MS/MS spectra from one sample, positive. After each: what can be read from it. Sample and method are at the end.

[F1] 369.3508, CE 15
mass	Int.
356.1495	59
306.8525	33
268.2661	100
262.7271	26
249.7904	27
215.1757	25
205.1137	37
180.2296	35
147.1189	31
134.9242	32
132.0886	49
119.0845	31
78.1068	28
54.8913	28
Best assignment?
Best ion formula, uncertain: C27H45+. The call may need more than this one scan. Much of the strong signal is not assigned to this ion. It comes off at 1867 s.

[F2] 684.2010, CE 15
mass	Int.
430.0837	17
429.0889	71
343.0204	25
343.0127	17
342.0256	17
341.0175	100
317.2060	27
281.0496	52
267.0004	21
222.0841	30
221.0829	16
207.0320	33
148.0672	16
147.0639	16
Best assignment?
Reads as siloxane background ion. This scan alone may not settle the call. Estimated probability 0.93. It comes off at 1880 s.

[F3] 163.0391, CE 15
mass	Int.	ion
148.0622	42
143.8981	44
135.0433	25	C8H7O2+ (CO lost)
133.0296	100	C8H5O2+ (CH2O lost)
122.1092	58
122.0972	37
106.0282	25
92.0257	51
77.0384	76	C6H5+ (C3H2O3 lost)
Identity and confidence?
[M+H]+ of C9H6O3; a weak lead is 3-hydroxycumarine, O=c1oc2ccccc2cc1O or something close to it. Estimated probability 0.65. It comes off at 1860 s.
Chance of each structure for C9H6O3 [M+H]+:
3-hydroxycumarine, O=c1oc2ccccc2cc1O 0.47
none of these 0.53

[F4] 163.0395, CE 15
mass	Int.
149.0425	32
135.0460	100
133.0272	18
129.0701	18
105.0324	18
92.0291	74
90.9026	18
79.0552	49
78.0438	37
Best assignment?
Best ion formula, uncertain: C9H7O3+. It comes off at 1850 s.

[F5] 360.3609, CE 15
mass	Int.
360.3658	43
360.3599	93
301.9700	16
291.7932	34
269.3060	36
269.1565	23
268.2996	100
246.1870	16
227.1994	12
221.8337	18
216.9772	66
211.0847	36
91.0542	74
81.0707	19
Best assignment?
[M]+ of C25H46N; a weak lead is Cetalkonium, CCCCCCCCCCCCCCCC[N+](C)(C)Cc1ccccc1 or something close to it. It comes off at 1875 s.

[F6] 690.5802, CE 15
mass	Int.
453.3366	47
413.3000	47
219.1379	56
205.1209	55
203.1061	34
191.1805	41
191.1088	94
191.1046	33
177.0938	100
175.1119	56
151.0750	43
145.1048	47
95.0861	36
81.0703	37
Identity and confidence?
Fragments with one fitting formula: 95.0861 C7H11+, 81.0703 C6H9+. It comes off at 1856 s.

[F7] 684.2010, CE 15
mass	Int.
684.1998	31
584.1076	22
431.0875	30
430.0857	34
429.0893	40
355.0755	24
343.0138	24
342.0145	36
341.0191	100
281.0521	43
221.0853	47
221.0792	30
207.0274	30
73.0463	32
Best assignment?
Reads as siloxane background ion. This scan alone may not settle the call. Estimated probability 0.93. It comes off at 1879 s.

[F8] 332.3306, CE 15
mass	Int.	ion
332.3317	100	C23H42N+ (precursor)
314.8866	4
241.2728	8
241.1856	10
240.2691	69	C16H34N+ (C7H8 lost)
225.1499	3
225.0263	3
224.8994	4
168.8720	8
146.1062	4
130.0620	3
92.0577	11
91.0939	3
91.0550	34	C7H7+
Which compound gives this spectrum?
[M]+ of C23H42N; a weak lead is Benzyl-dimethyl-tetradecylammonium, CCCCCCCCCCCCCC[N+](C)(C)Cc1ccccc1 or something close to it. This scan alone may not settle the call. Estimated probability 0.52. It comes off at 1872 s.
Chance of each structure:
Benzyl-dimethyl-tetradecylammonium, CCCCCCCCCCCCCC[N+](C)(C)Cc1ccccc1 as [M]+ 0.52
N-benzylhexadecan-1-amine, CCCCCCCCCCCCCCCCNCc1ccccc1 as [M+H]+ 0.09
Piptamine(antibiotic), CCCCCCCCCCCCCCCN(C)Cc1ccccc1 as [M+H]+ 0.03
none of these 0.36

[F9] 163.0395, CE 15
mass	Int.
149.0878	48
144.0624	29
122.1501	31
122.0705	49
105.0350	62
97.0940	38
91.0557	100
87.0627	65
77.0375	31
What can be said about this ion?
The ion is C9H7O3+. This scan alone may not settle the call. Much of the strong signal is not assigned to this ion. It comes off at 1871 s.

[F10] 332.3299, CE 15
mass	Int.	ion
332.3317	74	C23H42N+ (precursor)
314.9784	8
300.2567	7
292.6938	9
285.9253	7
280.8400	9
254.1920	7
241.2710	23
240.2671	100	C16H34N+ (C7H8 lost)
160.1880	8
121.9331	8
108.8554	7
91.0571	8
91.0542	26	C7H7+
Best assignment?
[M]+ of C23H42N; a weak lead is Benzyl-dimethyl-tetradecylammonium, CCCCCCCCCCCCCC[N+](C)(C)Cc1ccccc1 or something close to it. Estimated probability 0.62. It comes off at 1881 s.
Chance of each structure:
Benzyl-dimethyl-tetradecylammonium, CCCCCCCCCCCCCC[N+](C)(C)Cc1ccccc1 as [M]+ 0.62
N-benzylhexadecan-1-amine, CCCCCCCCCCCCCCCCNCc1ccccc1 as [M+H]+ 0.06
Piptamine(antibiotic), CCCCCCCCCCCCCCCN(C)Cc1ccccc1 as [M+H]+ 0.04
none of these 0.28

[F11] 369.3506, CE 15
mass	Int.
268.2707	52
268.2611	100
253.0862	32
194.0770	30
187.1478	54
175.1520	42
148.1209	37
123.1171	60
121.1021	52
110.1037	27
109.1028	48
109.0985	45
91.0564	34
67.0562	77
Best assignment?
Best ion formula, uncertain: C27H45+. The call may need more than this one scan. Much of the strong signal is not assigned to this ion. It comes off at 1877 s.

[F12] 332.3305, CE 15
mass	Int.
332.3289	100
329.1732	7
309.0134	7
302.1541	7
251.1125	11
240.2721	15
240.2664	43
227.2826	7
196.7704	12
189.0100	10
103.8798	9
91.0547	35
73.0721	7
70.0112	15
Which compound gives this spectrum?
[M]+ of C23H42N; a weak lead is Benzyl-dimethyl-tetradecylammonium, CCCCCCCCCCCCCC[N+](C)(C)Cc1ccccc1 or something close to it. It comes off at 1851 s.

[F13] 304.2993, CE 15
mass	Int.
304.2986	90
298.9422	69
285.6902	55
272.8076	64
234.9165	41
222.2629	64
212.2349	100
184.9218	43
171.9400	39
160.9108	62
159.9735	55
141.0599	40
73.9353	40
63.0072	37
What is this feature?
[M]+ of C21H38N; a weak lead is Benzododecinium, CCCCCCCCCCCC[N+](C)(C)Cc1ccccc1 or something close to it. Much of the strong signal is not assigned to this ion. It comes off at 1870 s.

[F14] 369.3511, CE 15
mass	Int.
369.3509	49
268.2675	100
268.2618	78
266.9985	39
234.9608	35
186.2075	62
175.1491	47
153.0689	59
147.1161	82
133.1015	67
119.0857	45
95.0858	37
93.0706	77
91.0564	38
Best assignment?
Best ion formula, uncertain: C27H45+. The call may need more than this one scan. Much of the strong signal is not assigned to this ion. It comes off at 1857 s.

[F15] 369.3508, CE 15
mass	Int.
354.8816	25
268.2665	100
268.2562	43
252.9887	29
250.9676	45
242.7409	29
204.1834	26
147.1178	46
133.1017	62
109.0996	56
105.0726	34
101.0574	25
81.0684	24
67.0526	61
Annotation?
Best ion formula, uncertain: C27H45+. The call may need more than this one scan. Much of the strong signal is not assigned to this ion. It comes off at 1867 s.

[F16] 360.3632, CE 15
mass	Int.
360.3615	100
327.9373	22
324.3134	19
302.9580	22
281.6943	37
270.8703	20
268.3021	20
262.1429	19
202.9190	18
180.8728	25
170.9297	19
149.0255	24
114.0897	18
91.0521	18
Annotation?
The ion is C25H46N+. This scan alone may not settle the call. Much of the strong signal is not assigned to this ion. It comes off at 1865 s.

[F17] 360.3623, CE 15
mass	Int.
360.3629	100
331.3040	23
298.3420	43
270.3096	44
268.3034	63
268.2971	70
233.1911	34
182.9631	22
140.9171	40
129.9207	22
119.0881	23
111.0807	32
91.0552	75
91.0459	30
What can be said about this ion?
[M]+ of C25H46N; a weak lead is Cetalkonium, CCCCCCCCCCCCCCCC[N+](C)(C)Cc1ccccc1 or something close to it. Much of the strong signal is not assigned to this ion. It comes off at 1852 s.

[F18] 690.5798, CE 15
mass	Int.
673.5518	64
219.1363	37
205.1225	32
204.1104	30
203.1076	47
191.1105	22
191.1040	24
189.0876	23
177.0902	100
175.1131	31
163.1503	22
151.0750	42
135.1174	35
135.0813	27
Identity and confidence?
Precursor loses NH3 to 673.5518. Fragments with one fitting formula: 135.1174 C10H15+. It comes off at 1876 s.

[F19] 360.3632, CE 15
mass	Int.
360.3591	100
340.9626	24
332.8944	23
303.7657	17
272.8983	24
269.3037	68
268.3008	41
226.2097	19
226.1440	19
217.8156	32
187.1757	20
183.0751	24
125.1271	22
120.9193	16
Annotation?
The ion is C25H46N+. This scan alone may not settle the call. Much of the strong signal is not assigned to this ion. It comes off at 1865 s.

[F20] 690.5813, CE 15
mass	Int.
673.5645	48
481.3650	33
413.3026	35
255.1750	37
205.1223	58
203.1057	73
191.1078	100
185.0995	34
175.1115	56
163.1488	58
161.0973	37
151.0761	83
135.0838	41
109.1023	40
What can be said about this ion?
Fragments with one fitting formula: 163.1488 C12H19+, 109.1023 C8H13+. It comes off at 1866 s.

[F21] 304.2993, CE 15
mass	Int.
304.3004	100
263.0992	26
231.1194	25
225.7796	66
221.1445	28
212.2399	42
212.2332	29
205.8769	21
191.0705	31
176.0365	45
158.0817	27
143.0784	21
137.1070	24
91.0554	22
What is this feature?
Best ion formula, uncertain: C21H38N+. Much of the strong signal is not assigned to this ion. It comes off at 1870 s.

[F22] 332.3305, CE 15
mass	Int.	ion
332.3318	89	C23H42N+ (precursor)
332.3256	28
297.0604	10
251.9713	8
241.2735	23
241.2058	6
240.2697	100	C16H34N+ (C7H8 lost)
219.0505	11
183.1196	10
182.0770	7
143.0865	8
92.0593	13
91.0543	59	C7H7+
58.0647	11	C3H8N+
What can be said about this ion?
[M]+ of C23H42N; a weak lead is Benzyl-dimethyl-tetradecylammonium, CCCCCCCCCCCCCC[N+](C)(C)Cc1ccccc1 or something close to it. This scan alone may not settle the call. Estimated probability 0.52. It comes off at 1852 s.
Chance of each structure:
Benzyl-dimethyl-tetradecylammonium, CCCCCCCCCCCCCC[N+](C)(C)Cc1ccccc1 as [M]+ 0.52
Piptamine(antibiotic), CCCCCCCCCCCCCCCN(C)Cc1ccccc1 as [M+H]+ 0.10
N-benzylhexadecan-1-amine, CCCCCCCCCCCCCCCCNCc1ccccc1 as [M+H]+ 0.06
none of these 0.32

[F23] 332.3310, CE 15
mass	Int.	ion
332.3300	100	C23H42N+ (precursor)
304.0928	7
241.2725	9
240.2683	66	C16H34N+ (C7H8 lost)
180.9880	7
180.8572	11
141.0455	13
130.0668	7
126.8591	8
115.8639	9
101.1005	8
91.0545	47	C7H7+
66.0458	10
64.9913	9
Identity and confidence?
[M]+ of C23H42N; a weak lead is Benzyl-dimethyl-tetradecylammonium, CCCCCCCCCCCCCC[N+](C)(C)Cc1ccccc1 or something close to it. Estimated probability 0.62. It comes off at 1861 s.
Chance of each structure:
Benzyl-dimethyl-tetradecylammonium, CCCCCCCCCCCCCC[N+](C)(C)Cc1ccccc1 as [M]+ 0.62
N-benzylhexadecan-1-amine, CCCCCCCCCCCCCCCCNCc1ccccc1 as [M+H]+ 0.06
Piptamine(antibiotic), CCCCCCCCCCCCCCCN(C)Cc1ccccc1 as [M+H]+ 0.06
none of these 0.26

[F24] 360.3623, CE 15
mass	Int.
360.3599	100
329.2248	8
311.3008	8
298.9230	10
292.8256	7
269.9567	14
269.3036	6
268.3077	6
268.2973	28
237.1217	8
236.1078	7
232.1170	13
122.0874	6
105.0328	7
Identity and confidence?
[M]+ of C25H46N; a weak lead is Cetalkonium, CCCCCCCCCCCCCCCC[N+](C)(C)Cc1ccccc1 or something close to it. It comes off at 1851 s.

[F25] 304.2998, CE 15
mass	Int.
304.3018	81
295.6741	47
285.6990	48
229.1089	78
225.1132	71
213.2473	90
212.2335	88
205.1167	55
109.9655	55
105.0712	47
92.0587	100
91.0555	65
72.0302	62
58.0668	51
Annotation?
Best ion formula, uncertain: C21H38N+. Much of the strong signal is not assigned to this ion. It comes off at 1881 s.

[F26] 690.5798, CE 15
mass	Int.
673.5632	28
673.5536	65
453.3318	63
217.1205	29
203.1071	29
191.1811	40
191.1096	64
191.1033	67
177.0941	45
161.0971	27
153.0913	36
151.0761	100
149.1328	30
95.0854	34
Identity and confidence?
Precursor loses NH3 to 673.5536. Fragments with one fitting formula: 149.1328 C11H17+. It comes off at 1876 s.

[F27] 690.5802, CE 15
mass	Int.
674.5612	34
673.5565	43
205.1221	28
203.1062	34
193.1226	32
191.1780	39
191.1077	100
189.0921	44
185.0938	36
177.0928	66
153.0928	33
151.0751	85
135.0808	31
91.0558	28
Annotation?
Precursor loses NH3 to 673.5565. It comes off at 1856 s.

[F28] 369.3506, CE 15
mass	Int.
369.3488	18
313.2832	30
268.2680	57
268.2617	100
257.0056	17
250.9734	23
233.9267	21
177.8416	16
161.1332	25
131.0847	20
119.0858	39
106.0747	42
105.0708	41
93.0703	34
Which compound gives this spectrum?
Best ion formula, uncertain: C27H45+. The call may need more than this one scan. Much of the strong signal is not assigned to this ion. It comes off at 1877 s.

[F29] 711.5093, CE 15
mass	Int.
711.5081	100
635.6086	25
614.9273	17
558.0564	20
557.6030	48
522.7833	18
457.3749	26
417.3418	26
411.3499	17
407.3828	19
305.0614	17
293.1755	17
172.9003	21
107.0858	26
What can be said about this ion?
Fragments with one fitting formula: 107.0858 C8H11+. It comes off at 1864 s.

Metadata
MS platform: Waters SYNAPT G2-S
